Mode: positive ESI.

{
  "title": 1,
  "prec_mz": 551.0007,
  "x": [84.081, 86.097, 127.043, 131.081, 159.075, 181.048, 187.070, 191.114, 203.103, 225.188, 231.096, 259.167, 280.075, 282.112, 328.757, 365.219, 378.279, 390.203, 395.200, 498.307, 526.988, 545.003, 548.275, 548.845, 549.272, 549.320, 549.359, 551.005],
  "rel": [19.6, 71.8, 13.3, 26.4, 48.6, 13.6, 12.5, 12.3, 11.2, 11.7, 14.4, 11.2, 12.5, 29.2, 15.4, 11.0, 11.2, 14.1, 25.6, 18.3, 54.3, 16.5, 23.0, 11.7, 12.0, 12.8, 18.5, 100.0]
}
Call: Low-mass fragments fit 159.075 C6H11N2O3+, 131.081 C5H11N2O2+, 86.097 C5H12N+, 84.081 C5H10N+. RT = 274 s

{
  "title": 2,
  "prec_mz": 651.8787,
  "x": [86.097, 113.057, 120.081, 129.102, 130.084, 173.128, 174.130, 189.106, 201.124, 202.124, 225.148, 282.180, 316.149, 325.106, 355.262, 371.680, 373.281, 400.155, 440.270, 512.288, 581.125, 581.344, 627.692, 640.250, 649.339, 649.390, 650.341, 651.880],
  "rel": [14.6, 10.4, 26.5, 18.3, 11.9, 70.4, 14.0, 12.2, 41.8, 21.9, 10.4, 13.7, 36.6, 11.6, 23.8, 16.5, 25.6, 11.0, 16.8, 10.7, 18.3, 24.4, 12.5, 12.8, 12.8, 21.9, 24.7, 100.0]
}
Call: Low-mass fragments fit 120.081 C8H10N+, 86.097 C5H12N+. RT = 290 s

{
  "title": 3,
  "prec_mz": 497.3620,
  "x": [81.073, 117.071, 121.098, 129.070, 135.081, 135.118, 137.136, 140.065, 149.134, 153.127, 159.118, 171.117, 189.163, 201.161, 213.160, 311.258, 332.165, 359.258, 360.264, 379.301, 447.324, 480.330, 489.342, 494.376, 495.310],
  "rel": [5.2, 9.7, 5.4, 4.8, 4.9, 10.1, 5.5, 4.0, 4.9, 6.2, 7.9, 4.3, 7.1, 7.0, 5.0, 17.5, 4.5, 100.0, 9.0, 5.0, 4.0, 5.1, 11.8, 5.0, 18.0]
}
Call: Ion formula probably C32H49O4+. Estimated probability 0.59. RT = 402 s.
Peak assignments: m/z 447.324 C31H43O2+ (CH6O2 lost) | m/z 379.301 C27H39O+ | m/z 359.258 C23H35O3+ | m/z 311.258 C19H35O3+ | m/z 189.163 C14H21+ | m/z 171.117 C13H15+ | m/z 153.127 C10H17O+ | m/z 135.081 C9H11O+ | m/z 129.070 C10H9+

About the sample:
Organism or sample type: Mus musculus
Mass spectrometer: maXis
Preparation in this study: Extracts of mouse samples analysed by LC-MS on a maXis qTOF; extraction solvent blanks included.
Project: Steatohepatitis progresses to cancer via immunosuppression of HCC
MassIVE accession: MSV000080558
